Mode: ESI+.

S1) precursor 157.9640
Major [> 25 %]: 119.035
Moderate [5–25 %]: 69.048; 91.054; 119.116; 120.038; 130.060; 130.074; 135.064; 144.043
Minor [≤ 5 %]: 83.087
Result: Unassigned. RT = 2.4 min

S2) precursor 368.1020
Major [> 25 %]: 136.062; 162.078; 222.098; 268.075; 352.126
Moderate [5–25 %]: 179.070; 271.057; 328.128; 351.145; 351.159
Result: Not annotated. RT = 2.5 min

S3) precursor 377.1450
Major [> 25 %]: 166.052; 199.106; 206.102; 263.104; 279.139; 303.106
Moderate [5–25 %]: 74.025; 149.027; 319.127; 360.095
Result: No annotation. RT = 2.5 min

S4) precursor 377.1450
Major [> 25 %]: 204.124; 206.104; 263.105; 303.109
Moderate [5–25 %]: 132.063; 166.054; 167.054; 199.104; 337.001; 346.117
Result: Tentative formulas, best first: C17H21N4O6+, score 0.11. RT = 2.5 min

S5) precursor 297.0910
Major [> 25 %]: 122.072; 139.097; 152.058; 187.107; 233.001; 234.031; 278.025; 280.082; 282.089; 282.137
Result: No confident match or formula. RT = 2.5 min

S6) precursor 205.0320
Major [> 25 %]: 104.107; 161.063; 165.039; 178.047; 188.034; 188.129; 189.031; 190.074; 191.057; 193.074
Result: Not annotated. RT = 2.5 min

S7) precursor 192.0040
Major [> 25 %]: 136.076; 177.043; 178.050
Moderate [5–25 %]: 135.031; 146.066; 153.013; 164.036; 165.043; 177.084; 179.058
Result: Unknown. RT = 2.5 min

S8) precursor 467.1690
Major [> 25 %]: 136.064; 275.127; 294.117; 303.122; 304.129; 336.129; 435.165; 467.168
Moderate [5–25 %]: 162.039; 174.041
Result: Unknown. RT = 2.5 min

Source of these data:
Organism or sample type: Lecanicillium psalliotae
Mass spectrometer: Xevo TQ MS
Strain: H35
Medium: brown rice
Data set: L psaliote H35 pure compared on three substrates
